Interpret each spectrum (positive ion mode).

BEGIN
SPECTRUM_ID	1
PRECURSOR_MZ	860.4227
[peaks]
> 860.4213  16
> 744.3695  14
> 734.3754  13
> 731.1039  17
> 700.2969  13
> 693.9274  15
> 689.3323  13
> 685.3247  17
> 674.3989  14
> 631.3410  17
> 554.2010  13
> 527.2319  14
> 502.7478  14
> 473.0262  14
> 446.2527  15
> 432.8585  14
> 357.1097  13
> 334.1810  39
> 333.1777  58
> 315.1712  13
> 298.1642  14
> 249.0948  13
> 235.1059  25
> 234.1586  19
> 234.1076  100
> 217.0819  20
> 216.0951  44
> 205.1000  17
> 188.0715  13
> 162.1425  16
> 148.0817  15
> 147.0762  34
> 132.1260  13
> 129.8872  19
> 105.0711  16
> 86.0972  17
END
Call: Small ions: 105.0711 C8H9+, 86.0972 C5H12N+. No confident formula. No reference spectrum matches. Elutes at 4.3 min.

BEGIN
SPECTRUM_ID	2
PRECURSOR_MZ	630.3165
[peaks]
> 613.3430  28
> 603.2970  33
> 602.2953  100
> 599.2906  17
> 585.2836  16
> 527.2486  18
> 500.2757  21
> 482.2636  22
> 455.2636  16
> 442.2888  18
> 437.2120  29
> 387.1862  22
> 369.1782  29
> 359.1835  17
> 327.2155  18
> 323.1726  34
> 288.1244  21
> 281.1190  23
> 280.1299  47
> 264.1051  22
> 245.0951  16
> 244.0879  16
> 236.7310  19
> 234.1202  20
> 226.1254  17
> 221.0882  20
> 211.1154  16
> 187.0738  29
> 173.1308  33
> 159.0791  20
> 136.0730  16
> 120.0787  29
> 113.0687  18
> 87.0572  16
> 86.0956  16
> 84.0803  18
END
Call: Small ions: 86.0956 C5H12N+, 84.0803 C5H10N+. No confident formula. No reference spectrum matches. Elutes at 3.8 min.

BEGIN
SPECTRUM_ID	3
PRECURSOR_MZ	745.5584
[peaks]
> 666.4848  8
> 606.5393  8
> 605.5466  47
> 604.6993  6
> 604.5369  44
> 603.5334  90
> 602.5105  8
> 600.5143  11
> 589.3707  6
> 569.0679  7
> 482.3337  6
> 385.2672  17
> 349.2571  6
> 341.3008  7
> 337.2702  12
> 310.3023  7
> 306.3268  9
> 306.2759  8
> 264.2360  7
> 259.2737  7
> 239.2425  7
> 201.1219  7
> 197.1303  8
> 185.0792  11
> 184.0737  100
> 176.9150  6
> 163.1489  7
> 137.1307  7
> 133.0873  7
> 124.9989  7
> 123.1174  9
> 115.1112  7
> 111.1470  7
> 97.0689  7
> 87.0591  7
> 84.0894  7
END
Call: Small ions: 163.1489 C12H19+, 123.1174 C9H15+. No confident formula. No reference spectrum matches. Elutes at 10.0 min.

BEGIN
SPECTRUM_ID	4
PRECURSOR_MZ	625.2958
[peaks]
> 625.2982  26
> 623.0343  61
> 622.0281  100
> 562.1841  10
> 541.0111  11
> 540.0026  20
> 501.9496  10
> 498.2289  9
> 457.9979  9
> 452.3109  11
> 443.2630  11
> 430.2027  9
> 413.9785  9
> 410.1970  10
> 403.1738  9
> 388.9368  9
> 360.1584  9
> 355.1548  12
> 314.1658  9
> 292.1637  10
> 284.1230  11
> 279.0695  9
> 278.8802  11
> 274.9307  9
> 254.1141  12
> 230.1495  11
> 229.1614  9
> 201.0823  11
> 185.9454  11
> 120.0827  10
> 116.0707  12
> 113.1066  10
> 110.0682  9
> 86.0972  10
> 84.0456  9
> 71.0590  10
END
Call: Small ions: 116.0707 C5H10NO2+, 113.1066 C6H13N2+, 86.0972 C5H12N+, 84.0456 C4H6NO+. No confident formula. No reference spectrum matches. Elutes at 4.3 min.

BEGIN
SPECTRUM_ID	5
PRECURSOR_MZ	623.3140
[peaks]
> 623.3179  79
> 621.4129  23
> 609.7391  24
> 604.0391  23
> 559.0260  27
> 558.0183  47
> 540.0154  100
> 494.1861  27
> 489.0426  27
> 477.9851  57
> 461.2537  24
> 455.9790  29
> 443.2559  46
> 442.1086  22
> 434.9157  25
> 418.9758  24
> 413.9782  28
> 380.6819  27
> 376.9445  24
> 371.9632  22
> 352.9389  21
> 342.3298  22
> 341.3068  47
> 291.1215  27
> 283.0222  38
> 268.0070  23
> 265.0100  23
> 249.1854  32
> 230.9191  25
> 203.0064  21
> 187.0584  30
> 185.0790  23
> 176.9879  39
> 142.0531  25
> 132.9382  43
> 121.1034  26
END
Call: Ion formula probably C27H53NaO12P+. Another ion of the same compound would help confirm this. Elutes at 7.1 min.

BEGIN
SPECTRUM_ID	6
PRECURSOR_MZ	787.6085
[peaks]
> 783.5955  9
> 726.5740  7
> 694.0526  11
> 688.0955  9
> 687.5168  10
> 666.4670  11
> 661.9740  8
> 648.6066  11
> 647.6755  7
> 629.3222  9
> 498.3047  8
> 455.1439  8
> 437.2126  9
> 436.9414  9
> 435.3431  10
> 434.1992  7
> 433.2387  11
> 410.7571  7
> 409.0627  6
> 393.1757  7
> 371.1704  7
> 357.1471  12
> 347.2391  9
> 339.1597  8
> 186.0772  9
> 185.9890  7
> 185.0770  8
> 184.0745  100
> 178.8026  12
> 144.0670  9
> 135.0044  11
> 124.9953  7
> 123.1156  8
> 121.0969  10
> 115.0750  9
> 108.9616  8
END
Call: Ion formula probably C44H85NO8P+. What was isolated is the M+1 isotope of that ion. Elutes at 6.7 min.

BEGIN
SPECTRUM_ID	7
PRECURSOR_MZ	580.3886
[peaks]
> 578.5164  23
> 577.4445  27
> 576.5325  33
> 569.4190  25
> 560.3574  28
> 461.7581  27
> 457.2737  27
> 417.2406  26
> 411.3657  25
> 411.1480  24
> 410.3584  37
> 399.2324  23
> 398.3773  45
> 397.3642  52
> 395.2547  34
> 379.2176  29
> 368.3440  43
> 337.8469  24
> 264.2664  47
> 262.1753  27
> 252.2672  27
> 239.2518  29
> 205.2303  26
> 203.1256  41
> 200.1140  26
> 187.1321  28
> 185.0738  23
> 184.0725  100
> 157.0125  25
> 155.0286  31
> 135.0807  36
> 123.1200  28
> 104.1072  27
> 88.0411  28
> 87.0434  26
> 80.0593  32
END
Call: Small ions: 104.1072 C5H14NO+, 87.0434 C4H7O2+. No confident formula. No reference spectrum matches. Elutes at 9.0 min.

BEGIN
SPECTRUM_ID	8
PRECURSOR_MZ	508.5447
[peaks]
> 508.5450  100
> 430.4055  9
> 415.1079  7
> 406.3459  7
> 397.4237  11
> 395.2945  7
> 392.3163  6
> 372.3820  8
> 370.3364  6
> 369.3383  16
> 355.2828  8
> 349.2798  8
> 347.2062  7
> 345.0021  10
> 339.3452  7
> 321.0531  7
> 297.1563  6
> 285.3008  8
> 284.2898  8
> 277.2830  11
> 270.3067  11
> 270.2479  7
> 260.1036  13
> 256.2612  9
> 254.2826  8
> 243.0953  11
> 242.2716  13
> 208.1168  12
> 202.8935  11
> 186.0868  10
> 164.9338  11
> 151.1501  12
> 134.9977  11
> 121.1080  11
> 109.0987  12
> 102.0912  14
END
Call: Ion formula probably C34H70NO+. This scan alone may not settle the call. Some main peaks are unassigned, so the spectrum may be mixed. Elutes at 8.2 min.

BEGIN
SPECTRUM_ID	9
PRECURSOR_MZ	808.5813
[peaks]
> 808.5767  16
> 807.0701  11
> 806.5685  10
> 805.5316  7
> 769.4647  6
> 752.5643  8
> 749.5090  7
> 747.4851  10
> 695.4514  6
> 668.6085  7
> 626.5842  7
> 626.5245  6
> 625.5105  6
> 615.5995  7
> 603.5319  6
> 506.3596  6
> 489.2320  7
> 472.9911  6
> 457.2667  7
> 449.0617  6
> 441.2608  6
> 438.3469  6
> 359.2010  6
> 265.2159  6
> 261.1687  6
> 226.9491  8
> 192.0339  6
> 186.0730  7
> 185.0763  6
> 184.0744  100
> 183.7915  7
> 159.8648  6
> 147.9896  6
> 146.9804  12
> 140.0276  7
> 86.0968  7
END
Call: Likely formula C46H82NO8P ([M+H]+, ion C46H83NO8P+). Elutes at 11.5 min.
Peaks:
86.0968 C5H12N+
261.1687 C13H25O5+
265.2159 C17H29O2+
506.3596 C26H53NO6P+
603.5319 C39H71O4+
749.5090 C43H74O8P+ (C3H9N lost)
752.5643 C43H79NO7P+ (C3H4O lost)
808.5767 C46H83NO8P+ precursor

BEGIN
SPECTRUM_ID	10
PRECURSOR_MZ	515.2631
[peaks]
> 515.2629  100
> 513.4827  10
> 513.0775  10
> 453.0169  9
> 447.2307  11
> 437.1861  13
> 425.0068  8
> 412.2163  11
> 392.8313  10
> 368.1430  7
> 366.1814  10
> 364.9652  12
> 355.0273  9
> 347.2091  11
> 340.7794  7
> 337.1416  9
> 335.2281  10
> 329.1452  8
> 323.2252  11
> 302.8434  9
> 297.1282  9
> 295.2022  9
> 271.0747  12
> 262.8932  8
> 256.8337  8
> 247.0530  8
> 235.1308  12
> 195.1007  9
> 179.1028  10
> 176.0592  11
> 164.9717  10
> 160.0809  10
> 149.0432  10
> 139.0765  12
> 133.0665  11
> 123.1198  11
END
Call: Ion formula probably C28H36N4NaO4+. Another ion of the same compound would help confirm this. Elutes at 6.3 min.

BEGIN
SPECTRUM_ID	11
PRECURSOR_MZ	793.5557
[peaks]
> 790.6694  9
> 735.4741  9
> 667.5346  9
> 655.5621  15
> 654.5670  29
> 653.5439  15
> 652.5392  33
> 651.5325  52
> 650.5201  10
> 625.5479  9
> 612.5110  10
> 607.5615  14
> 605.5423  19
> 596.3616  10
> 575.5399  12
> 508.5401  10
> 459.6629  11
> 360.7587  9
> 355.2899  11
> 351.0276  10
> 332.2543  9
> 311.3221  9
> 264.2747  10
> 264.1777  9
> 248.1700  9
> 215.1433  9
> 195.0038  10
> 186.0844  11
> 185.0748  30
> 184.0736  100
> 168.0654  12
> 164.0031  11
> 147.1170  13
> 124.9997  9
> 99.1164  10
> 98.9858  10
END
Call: Ion formula probably C45H79NO8P+. What was isolated is the M+1 isotope of that ion. Elutes at 9.4 min.

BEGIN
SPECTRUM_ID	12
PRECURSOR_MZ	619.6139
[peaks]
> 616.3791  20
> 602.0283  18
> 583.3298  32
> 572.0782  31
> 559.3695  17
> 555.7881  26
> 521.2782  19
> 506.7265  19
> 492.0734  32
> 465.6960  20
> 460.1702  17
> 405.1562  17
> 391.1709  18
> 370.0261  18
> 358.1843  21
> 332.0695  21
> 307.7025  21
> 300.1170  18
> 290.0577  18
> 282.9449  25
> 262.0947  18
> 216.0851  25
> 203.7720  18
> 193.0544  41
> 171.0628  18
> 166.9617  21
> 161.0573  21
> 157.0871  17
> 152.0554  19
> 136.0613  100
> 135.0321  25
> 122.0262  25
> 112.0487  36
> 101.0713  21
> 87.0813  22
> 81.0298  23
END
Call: Small ions: 101.0713 C4H9N2O+, 87.0813 C5H11O+. No confident formula. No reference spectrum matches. Elutes at 2.7 min.

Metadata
Species named by the depositors: Homo sapiens
Mass spectrometer: maXis
Preparation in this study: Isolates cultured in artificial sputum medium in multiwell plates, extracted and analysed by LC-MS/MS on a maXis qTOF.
Material: culture
Medium: artificial sputum medium
Project: CF Strains ASM Media
Tags: Cystic Fibrosis, isolates, pathogen
Accession: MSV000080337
